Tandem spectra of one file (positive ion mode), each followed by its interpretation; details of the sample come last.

Scan(Title="S1", PrecMz=122.0962, ions=[(77.040, 5), (79.055, 19, "C6H7+ loss of C2H5N"), (80.049, 4, "C5H6N+ loss of C3H6"), (91.054, 3, "C7H7+ loss of CH5N"), (93.058, 5), (94.065, 3, "C6H8N+ loss of C2H4"), (105.043, 11), (106.065, 25, "C7H8N+ loss of CH4"), (107.072, 15), (120.083, 4), (122.097, 100, "precursor")])
Likely formula C8H11N ([M+H]+, ion C8H12N+). Estimated probability 0.88. It comes off at 397 s.
Candidates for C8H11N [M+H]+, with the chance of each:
  2,4,6-Trimethylpyridine, Cc1cc(C)nc(C)c1, p=0.21
  3,5-Xylidine, Cc1cc(C)cc(N)c1, p=0.04
  2,3-Xylidine, Cc1cccc(N)c1C, p=0.03
  2,4-Dimethylaniline, Cc1ccc(N)c(C)c1, p=0.03
  other, p=0.69

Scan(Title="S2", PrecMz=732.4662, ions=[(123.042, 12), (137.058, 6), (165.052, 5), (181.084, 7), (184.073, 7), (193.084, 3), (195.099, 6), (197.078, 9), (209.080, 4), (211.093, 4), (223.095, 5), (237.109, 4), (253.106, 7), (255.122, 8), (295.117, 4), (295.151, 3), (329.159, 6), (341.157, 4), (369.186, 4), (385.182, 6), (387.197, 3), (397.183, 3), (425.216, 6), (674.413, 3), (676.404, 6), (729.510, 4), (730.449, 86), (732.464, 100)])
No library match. Tentative formulas, best first: C39H67NNaO10+ 0.10. It comes off at 400 s.

Scan(Title="S3", PrecMz=441.2098, ions=[(121.062, 19, "C6H10NaO+"), (123.041, 100), (123.081, 30, "C8H11O+"), (137.058, 28), (151.071, 19, "C7H12NaO2+"), (163.073, 21, "C8H12NaO2+"), (169.046, 18, "C6H10NaO4+"), (177.087, 24, "C9H14NaO2+"), (179.068, 35), (179.105, 34), (181.083, 57), (183.064, 20), (193.084, 30), (195.099, 30), (197.078, 33), (209.079, 34), (223.092, 17, "C10H16NaO4+"), (235.132, 26, "C14H19O3+"), (237.109, 29), (237.149, 22, "C14H21O3+"), (251.089, 17, "C11H16NaO5+"), (251.123, 28, "C12H20NaO4+"), (253.103, 18, "C11H18NaO5+"), (255.119, 47), (267.120, 17), (438.411, 16), (439.233, 23), (441.209, 18, "precursor")])
Likely formula C20H34O9 ([M+Na]+, ion C20H34NaO9+). This scan alone may not settle the call. Estimated probability 0.77. It comes off at 380 s.

Scan(Title="S4", PrecMz=397.1844, ions=[(97.064, 15, "C6H9O+"), (99.043, 18, "C5H7O2+"), (109.065, 26, "C7H9O+"), (109.101, 33, "C8H13+"), (111.045, 16, "C6H7O2+"), (111.081, 19, "C7H11O+"), (123.043, 27), (123.080, 29, "C8H11O+"), (125.064, 19), (133.100, 20, "C10H13+"), (135.118, 20), (137.098, 19), (144.094, 18), (155.106, 32, "C9H15O2+"), (163.073, 28, "C8H12NaO2+"), (165.050, 25), (165.092, 22, "C10H13O2+"), (177.091, 16, "C11H13O2+"), (181.084, 42), (183.065, 19), (191.069, 18, "C11H11O3+"), (207.100, 21), (209.077, 100), (223.095, 30), (237.114, 40), (265.106, 19, "C12H18NaO5+"), (267.125, 46), (397.180, 29, "precursor")])
Best ion formula, uncertain: C18H30NaO8+. This spectrum alone may not be enough to confirm it. Estimated probability 0.58. It comes off at 358 s.

Scan(Title="S5", PrecMz=591.3531, ions=[(113.062, 6), (123.041, 11), (137.093, 5), (139.074, 6, "C8H11O2+"), (151.073, 6), (161.132, 5, "C12H17+"), (179.070, 6), (191.069, 5, "C11H11O3+"), (193.085, 6), (195.105, 5), (197.076, 9), (205.081, 9), (209.078, 8), (223.089, 4), (251.129, 5), (253.108, 4, "C13H17O5+"), (253.140, 5), (269.189, 100, "C19H25O+"), (270.196, 20), (271.119, 6), (271.199, 6), (293.134, 7, "C23H17+"), (299.242, 7), (353.248, 12, "C24H33O2+"), (354.250, 5), (411.290, 28, "C27H39O3+"), (412.295, 11), (429.298, 11, "C27H41O4+")])
Best ion formula, uncertain: C33H51O9+. Estimated probability 0.80. It comes off at 255 s.

Scan(Title="S6", PrecMz=441.2098, ions=[(111.080, 18, "C7H11O+"), (121.064, 27, "C8H9O+"), (123.041, 100), (123.082, 20), (137.057, 24), (137.094, 18, "C7H14NaO+"), (163.074, 21), (165.052, 21, "C7H10NaO3+"), (177.088, 22, "C9H14NaO2+"), (179.066, 15), (179.105, 21), (181.086, 37), (183.066, 19), (193.082, 26), (195.098, 30), (197.076, 21), (209.078, 33), (211.091, 16), (221.113, 18, "C11H18NaO3+"), (223.092, 26, "C10H16NaO4+"), (237.108, 57), (249.107, 16, "C12H18NaO4+"), (251.125, 26, "C12H20NaO4+"), (255.119, 31), (267.118, 37, "C12H20NaO5+"), (295.149, 16, "C14H24NaO5+"), (311.146, 19), (439.237, 24)])
Likely formula C20H34O9 ([M+Na]+, ion C20H34NaO9+). This scan alone may not settle the call. Estimated probability 0.79. It comes off at 378 s.

Scan(Title="S7", PrecMz=465.3224, ions=[(107.087, 8), (121.100, 10, "C9H13+"), (123.079, 8, "C8H11O+"), (131.084, 8, "C10H11+"), (139.075, 8, "C8H11O2+"), (145.101, 20, "C11H13+"), (147.117, 26, "C11H15+"), (161.094, 6), (161.133, 8, "C12H17+"), (163.072, 10), (167.105, 6, "C10H15O2+"), (172.990, 7), (173.131, 9, "C13H17+"), (174.137, 7), (191.107, 9, "C12H15O2+"), (223.097, 12, "C12H15O4+"), (235.130, 9), (251.183, 9, "C12H27O5+"), (269.195, 13), (275.197, 12), (287.201, 100, "C19H27O2+"), (288.205, 14), (293.139, 7, "C16H21O5+"), (295.149, 7), (305.211, 75, "C19H29O3+"), (306.220, 15), (335.181, 6), (447.312, 9, "C27H43O5+ loss of H2O")])
Best ion formula, uncertain: C27H45O6+. Estimated probability 0.75. It comes off at 250 s.
Candidates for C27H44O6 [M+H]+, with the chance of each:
  atroviolacegenin, CC1C2C(CC3C4CC(O)C5CC(O)C(O)CC5(C)C4CCC32C)OC12CCC(CO)CO2, p=0.15
  other, p=0.85

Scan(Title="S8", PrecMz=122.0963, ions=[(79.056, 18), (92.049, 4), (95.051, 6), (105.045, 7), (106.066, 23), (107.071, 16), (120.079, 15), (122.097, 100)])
Likely formula C8H11N ([M+H]+, ion C8H12N+). It comes off at 392 s.

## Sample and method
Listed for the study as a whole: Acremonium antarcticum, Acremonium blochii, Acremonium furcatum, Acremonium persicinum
Mass spectrometer: impact HD
Preparation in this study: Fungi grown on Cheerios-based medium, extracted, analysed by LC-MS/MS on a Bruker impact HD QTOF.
Medium: Cheerios-based medium
Method: LC-MS/MS, Bruker impact HD
Dataset: Metabolomic fungi samples grown on a Cheerios-based medium
Keywords: Metabolomic, fungi, Microbes, Cheerios
